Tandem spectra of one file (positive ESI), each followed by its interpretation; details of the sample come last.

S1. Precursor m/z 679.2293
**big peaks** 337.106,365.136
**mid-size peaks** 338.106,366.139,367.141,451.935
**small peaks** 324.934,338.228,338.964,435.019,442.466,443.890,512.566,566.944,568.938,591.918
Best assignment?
Formula candidates: C26H39N4O17+ 0.23. It comes off at 7 s.

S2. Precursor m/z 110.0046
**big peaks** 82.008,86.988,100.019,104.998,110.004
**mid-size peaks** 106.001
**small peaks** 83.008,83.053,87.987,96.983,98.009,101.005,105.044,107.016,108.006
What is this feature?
Ion formula probably C5H4NS+. This ion alone may not settle the call. Much of the strong signal is not assigned to this ion. It comes off at 12 s.

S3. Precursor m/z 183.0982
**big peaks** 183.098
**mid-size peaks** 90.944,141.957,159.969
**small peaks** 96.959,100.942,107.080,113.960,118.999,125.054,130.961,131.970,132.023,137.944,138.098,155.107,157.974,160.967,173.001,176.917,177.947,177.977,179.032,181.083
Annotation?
Reads as inorganic or metal-containing ion. Estimated probability 0.80. It comes off at 85 s.

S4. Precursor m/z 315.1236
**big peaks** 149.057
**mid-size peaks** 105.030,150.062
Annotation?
Ion formula probably C18H19O5+. This scan alone may not settle the call. Much of the strong signal is not assigned to this ion. It comes off at 19 s.

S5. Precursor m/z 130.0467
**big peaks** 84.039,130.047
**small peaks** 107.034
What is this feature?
The ion is C3H9NNaO3+. This scan alone may not settle the call. It comes off at 20 s.

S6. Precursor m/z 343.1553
**big peaks** 163.074 [C10H11O2+]
**mid-size peaks** 105.028,164.079,265.025
**small peaks** 88.037,113.066,144.976,156.077,159.063 [C7H11O4+],171.075,177.076 [C7H13O5+],184.060,187.022,207.050,221.046 [C11H9O5+],234.046,240.997,249.048,266.002,270.993,293.036,297.065,300.111,306.080,315.008,319.081,341.263
What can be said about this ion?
[M+H]+ of C20H22O5; a weak lead is Di(propylene glycol) dibenzoate, CC(COCC(C)OC(=O)c1ccccc1)OC(=O)c1ccccc1 or something close to it. Estimated probability 0.59. It comes off at 18 s.
Candidates for C20H22O5 [M+H]+, with the chance of each: Di(propylene glycol) dibenzoate, CC(COCC(C)OC(=O)c1ccccc1)OC(=O)c1ccccc1, p=0.43 | other, p=0.57

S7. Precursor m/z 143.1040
**big peaks** 125.093 [C6H14NaO+ loss of H2O],143.103 [C6H16NaO2+ (precursor)]
**mid-size peaks** 85.060,107.082
**small peaks** 83.081,97.097,126.095
What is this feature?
Ion formula probably C6H16NaO2+. This ion alone may not settle the call. Estimated probability 0.84. It comes off at 88 s.

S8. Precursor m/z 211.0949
**big peaks** 105.028,149.058 [C9H9O2+ (piece *CCOC(=O)c1ccccc1)]
**mid-size peaks** 171.068,211.092
**small peaks** 84.954,122.034,124.070,137.091,139.071,140.058,157.987,165.100,167.102,172.954,174.982,181.954,186.985,193.032,193.927,195.032
Which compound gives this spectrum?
[M+H]+ of C11H14O4, probably 2-(2-Hydroxyethoxy)ethyl benzoate, O=C(OCCOCCO)c1ccccc1. This scan alone may not settle the call. Estimated probability 0.77. It comes off at 29 s.
Candidates for C11H14O4 [M+H]+, with the chance of each: 2-(2-Hydroxyethoxy)ethyl benzoate, O=C(OCCOCCO)c1ccccc1, p=0.77 | other, p=0.23

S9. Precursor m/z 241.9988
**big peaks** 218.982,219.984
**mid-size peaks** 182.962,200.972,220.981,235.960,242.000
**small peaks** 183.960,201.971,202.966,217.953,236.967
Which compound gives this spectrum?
Reads as inorganic or metal-containing ion. Estimated probability 0.80. It comes off at 12 s.

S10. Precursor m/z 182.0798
**big peaks** 136.072,165.053 [C9H9O3+ loss of NH3],182.081 [C9H12NO3+ (precursor)]
**mid-size peaks** 91.069,147.042 [C9H7O2+ loss of H2O + NH3],159.964
**small peaks** 123.038,137.076,141.958,149.025,164.071 [C9H10NO2+ loss of H2O],170.027
Identity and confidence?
The ion is C9H12NO3+. This scan alone may not settle the call. Estimated probability 0.98. It comes off at 21 s.

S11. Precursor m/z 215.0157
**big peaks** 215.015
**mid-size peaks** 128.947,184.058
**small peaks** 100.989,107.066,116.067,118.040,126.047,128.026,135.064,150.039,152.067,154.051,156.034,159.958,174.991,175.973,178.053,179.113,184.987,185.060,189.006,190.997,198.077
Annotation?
The ion is C6H8NaO7+. This ion alone may not settle the call. It comes off at 20 s.

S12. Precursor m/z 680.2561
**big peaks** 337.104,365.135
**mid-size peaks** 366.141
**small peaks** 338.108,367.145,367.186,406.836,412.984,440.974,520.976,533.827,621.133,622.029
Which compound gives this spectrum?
Formula candidates: C32H42NO15+ 0.17. It comes off at 40 s.

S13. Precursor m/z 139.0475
**big peaks** 121.037 [C4H6N2NaO+ loss of H2O],139.048 [C4H8N2NaO2+ (precursor)]
**small peaks** 110.042
What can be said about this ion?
The ion is C4H8N2NaO2+. This scan alone may not settle the call. Estimated probability 0.97. It comes off at 15 s.

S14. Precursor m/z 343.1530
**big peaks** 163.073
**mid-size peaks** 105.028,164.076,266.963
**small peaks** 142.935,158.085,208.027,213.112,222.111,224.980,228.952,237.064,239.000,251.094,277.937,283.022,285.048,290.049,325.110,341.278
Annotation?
The ion is C20H23O5+. This scan alone may not settle the call. Much of the strong signal is not assigned to this ion. It comes off at 82 s.

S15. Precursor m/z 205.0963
**big peaks** 188.068 [C11H10NO2+ loss of NH3]
**mid-size peaks** 146.053,170.058 [C11H8NO+ loss of H2O + NH3]
**small peaks** 104.947,118.058,133.000,141.005,147.062,151.018,153.031,163.001,165.950,177.958,188.020,189.016,189.078,189.121,190.072,195.043,203.022
What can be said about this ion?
Likely formula C11H12N2O2 ([M+H]+, ion C11H13N2O2+). Estimated probability 0.86. It comes off at 81 s.

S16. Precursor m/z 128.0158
**big peaks** 110.005 [C5H4NS+ loss of H2O],128.016 [C5H6NOS+ (precursor)]
**mid-size peaks** 86.989 [C3H3OS+ loss of C2H3N],104.997,118.032
**small peaks** 74.942,82.008,84.957,85.961,86.952,97.988,100.026,101.017,102.964,111.006,112.015,117.035,123.011
Identity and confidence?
Tentatively Pyrithione, On1ccccc1=S (C5H5NOS, [M+H]+). Estimated probability 0.64. It comes off at 12 s.
Candidates for C5H5NOS [M+H]+, with the chance of each: Pyrithione, On1ccccc1=S, p=0.64 | other, p=0.36

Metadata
Species: Homo sapiens
Acquired on: maXis
Clinical group: healthy
Material: skin
Study: DrugMetabolism
Repository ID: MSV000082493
